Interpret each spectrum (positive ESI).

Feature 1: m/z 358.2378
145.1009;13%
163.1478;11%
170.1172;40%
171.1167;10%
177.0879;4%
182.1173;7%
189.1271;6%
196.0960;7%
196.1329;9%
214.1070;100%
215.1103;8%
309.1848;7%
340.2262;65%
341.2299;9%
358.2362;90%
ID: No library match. No formula scored well. Precursor loses H2O to 340.2262. By mass alone: 171.1167 C13H15+, 170.1172 C9H16NO2+, 163.1478 C12H19+, 145.1009 C11H13+. Eluted at 10.9 min.

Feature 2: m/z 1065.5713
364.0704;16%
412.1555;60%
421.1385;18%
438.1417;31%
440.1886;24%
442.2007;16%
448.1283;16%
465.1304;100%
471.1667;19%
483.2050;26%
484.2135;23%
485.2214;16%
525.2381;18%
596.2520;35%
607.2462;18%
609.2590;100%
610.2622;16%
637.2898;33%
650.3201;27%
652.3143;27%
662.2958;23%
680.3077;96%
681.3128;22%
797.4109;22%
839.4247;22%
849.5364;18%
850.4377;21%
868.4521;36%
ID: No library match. No formula scored well. Eluted at 11.0 min.

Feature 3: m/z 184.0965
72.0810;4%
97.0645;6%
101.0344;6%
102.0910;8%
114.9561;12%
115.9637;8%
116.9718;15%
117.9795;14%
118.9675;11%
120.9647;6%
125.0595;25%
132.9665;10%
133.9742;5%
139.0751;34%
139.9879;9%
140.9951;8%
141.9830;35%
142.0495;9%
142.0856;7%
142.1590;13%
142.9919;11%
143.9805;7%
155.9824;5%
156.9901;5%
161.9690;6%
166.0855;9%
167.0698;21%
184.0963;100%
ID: The ion is C9H14NO3+. Eluted at 11.1 min.

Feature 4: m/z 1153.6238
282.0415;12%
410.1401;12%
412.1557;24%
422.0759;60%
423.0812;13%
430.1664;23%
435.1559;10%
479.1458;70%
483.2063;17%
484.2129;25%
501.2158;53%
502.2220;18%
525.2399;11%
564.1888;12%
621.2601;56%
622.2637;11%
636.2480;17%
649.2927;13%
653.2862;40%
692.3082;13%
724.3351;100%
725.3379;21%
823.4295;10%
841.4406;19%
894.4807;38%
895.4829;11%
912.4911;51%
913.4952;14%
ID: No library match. No formula scored well. Eluted at 11.5 min.

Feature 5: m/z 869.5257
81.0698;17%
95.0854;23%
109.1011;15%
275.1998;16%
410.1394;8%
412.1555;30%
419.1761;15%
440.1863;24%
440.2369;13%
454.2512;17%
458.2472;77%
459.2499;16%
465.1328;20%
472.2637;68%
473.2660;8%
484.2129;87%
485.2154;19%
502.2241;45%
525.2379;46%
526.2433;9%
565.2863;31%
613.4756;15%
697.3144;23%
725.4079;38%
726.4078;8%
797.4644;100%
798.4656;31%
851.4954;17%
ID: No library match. No formula scored well. By mass alone: 109.1011 C8H13+, 95.0854 C7H11+, 81.0698 C6H9+. Eluted at 11.6 min.

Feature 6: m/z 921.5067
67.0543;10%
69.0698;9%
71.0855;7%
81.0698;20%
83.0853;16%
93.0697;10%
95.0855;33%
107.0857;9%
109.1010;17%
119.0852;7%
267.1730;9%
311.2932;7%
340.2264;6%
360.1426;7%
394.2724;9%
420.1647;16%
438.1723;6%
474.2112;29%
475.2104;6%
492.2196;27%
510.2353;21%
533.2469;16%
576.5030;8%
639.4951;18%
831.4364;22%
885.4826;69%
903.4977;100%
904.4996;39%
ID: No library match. No formula scored well. Precursor loses H2O to 903.4977. By mass alone: 119.0852 C9H11+, 109.1010 C8H13+, 107.0857 C8H11+, 95.0855 C7H11+, 93.0697 C7H9+, 83.0853 C6H11+, 81.0698 C6H9+, 71.0855 C5H11+, 69.0698 C5H9+, 67.0543 C5H7+. Eluted at 11.8 min.

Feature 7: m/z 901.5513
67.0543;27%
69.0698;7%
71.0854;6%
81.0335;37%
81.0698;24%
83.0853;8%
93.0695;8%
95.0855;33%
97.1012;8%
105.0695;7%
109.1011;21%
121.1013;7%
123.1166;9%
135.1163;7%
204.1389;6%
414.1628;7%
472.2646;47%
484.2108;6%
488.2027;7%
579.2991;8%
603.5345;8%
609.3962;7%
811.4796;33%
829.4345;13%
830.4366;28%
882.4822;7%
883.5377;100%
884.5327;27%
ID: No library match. No formula scored well. By mass alone: 135.1163 C10H15+, 123.1166 C9H15+, 121.1013 C9H13+, 109.1011 C8H13+, 105.0695 C8H9+, 97.1012 C7H13+, 95.0855 C7H11+, 93.0695 C7H9+, 83.0853 C6H11+, 81.0698 C6H9+, 81.0335 C5H5O+, 71.0854 C5H11+, 69.0698 C5H9+, 67.0543 C5H7+. Eluted at 11.9 min.

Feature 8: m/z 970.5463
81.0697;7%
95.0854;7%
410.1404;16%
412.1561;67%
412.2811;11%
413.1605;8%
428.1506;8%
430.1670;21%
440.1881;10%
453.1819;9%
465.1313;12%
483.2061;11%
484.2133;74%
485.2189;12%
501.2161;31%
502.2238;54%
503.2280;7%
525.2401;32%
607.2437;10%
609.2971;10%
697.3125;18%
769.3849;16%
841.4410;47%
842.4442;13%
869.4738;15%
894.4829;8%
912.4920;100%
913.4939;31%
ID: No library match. No formula scored well. By mass alone: 95.0854 C7H11+, 81.0697 C6H9+. Eluted at 12.1 min.

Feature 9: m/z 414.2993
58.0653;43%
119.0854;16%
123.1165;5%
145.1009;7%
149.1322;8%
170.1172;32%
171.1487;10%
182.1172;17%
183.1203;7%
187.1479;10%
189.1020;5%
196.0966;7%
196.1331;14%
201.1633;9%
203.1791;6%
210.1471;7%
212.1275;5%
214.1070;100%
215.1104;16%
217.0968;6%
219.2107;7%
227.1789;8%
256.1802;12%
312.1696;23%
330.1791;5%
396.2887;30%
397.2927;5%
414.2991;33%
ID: Likely formula C26H39NO3 ([M+H]+, ion C26H40NO3+). Eluted at 12.2 min.
Candidates for C26H39NO3 [M+H]+, with the chance of each: CC=C(C)C1C=CC2CC(C)CC(C)C2C1C(O)=C1C(=O)C(C(C)CC)N(C)C1=O: 0.08 | Trichobotrysin E, CC=C(C)C1C(C)=CC2CCCC(C)C2C1C(O)=C1C(=O)C(C(C)CC)N(C)C1=O: 0.08 | none of these: 0.84
Peaks: 58.0653 C3H8N+ | 119.0854 C9H11+ | 123.1165 C9H15+ | 145.1009 C11H13+ | 149.1322 C11H17+ | 170.1172 C9H16NO2+ | 182.1172 C10H16NO2+ | 187.1479 C14H19+ | 196.0966 C10H14NO3+ | 196.1331 C11H18NO2+ | 201.1633 C15H21+ | 203.1791 C15H23+ | 212.1275 C11H18NO3+ | 219.2107 C16H27+ | 227.1789 C17H23+ | 396.2887 C26H38NO2+ | 414.2991 C26H40NO3+ (precursor)

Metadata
Organism or sample type: Alternaria
Acquired on: Q Exactive
This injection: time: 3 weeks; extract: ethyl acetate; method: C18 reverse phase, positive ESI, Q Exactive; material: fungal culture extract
Data set: Chemical and Genetic Fungal Diversity
Keywords: LCMS, ALTERNARIA
